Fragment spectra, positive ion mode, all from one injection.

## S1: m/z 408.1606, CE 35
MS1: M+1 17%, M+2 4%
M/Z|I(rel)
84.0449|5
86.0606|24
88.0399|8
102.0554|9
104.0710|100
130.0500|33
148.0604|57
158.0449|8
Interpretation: Fragments with one fitting formula: 130.0500 C5H8NO3+, 104.0710 C4H10NO2+, 86.0606 C4H8NO+. Observed at 598 s.

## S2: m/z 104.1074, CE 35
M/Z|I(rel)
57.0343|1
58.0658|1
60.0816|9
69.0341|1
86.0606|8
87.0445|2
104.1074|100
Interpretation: Fragments: 60.0816 C3H10N+, 58.0658 C3H8N+, 57.0343 C3H5O+. [M]+ of C5H14NO, probably Choline, C[N+](C)(C)CCO. The spectrum may be mixed. Observed at 608 s.

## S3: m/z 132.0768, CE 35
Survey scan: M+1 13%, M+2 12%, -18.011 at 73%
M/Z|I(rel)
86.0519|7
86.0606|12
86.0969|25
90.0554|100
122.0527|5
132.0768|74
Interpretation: Tentatively Creatine, CN(CC(=O)O)C(=N)N (C4H9N3O2, [M+H]+). Likely class: Carboxylic acids and derivatives. (p = 0.68). Observed at 608 s.
Chance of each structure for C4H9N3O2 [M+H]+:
- Creatine, CN(CC(=O)O)C(=N)N (68%)
- none of these (32%)

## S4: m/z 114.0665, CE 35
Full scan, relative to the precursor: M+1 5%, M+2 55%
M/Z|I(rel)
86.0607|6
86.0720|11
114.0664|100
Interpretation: Precursor loses CO to 86.0720. Ion C4H8N3O+, likely [M+H]+ of C4H7N3O; structure open. (p = 0.84). Observed at 609 s.
Chance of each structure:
- Creatinine, CN1CC(=O)NC1=N as [M+H]+ (22%)
- Creatine, CN(CC(=O)O)C(=N)N as [M+H-H2O]+ (5%)
- 2-amino-3-methylimidazol-4-ol, Cn1c(O)cnc1N as [M+H]+ (3%)
- none of these (70%)

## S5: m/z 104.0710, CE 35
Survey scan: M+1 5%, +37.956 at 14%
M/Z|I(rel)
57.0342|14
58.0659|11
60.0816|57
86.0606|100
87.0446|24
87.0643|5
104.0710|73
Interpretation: Precursor loses NH3 to 87.0446, H2O to 86.0606, CO2 to 60.0816, CH2O2 to 58.0659. Main product ions: 86.0606 C4H8NO+, 60.0816 C3H10N+. [M+H]+ of C4H9NO2, probably 3-aminoisobutanoic acid, CC(CN)C(=O)O. Likely class: Carboxylic acids and derivatives. (p = 0.72). Observed at 612 s.
Chance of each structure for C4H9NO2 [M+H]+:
- 3-aminoisobutanoic acid, CC(CN)C(=O)O (72%)
- none of these (28%)

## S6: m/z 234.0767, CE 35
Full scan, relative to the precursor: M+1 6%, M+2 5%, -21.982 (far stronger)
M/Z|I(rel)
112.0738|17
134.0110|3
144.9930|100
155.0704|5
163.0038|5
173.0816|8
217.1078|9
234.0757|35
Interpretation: Assigned ions: 144.9930 C3H6NaO3S+, 112.0738 C4H11NNaO+. Tentatively C[N+](C)(CCO)CCCS(=O)(=O)[O-] (C7H17NO4S, [M+Na]+). Likely class: Organic sulfonic acids and derivatives. (p = 0.59). Observed at 615 s.
Chance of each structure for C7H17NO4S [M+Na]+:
- C[N+](C)(CCO)CCCS(=O)(=O)[O-] (59%)
- none of these (41%)

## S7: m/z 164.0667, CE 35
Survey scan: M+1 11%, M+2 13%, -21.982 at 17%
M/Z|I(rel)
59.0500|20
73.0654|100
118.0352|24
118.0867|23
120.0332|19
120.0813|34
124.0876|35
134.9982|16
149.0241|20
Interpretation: No annotation. Observed at 622 s.

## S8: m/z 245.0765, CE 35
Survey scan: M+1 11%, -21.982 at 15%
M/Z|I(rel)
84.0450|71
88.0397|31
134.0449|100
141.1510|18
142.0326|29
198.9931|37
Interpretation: Assigned ions: 134.0449 C4H8NO4+, 88.0397 C3H6NO2+, 84.0450 C4H6NO+. Ion formula probably C9H13N2O6+. Likely class: Carboxylic acids and derivatives. (p = 0.68). Observed at 625 s.
Chance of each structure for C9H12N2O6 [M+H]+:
- PyroGlu-Asp, O=C(O)CC(NC(=O)C1CCC(=O)N1)C(=O)O (11%)
- O=C(O)CN(CC(=O)O)C(=O)C1CCC(=O)N1 (9%)
- none of these (80%)

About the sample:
Sample origin: Mus musculus
Mass spectrometer: Thermo Q Exactive Orbitrap
Sample metadata: health: normal pregnancy (euglycemic); time: embryonic day 18; genotype: wild type dam; treatment: 13C-glucose infusion of dam for 3 hours; material: fetal brain; chromatography: HILIC; SeQuant ZIC-HILIC (150 x 2.1mm,5um)
Title: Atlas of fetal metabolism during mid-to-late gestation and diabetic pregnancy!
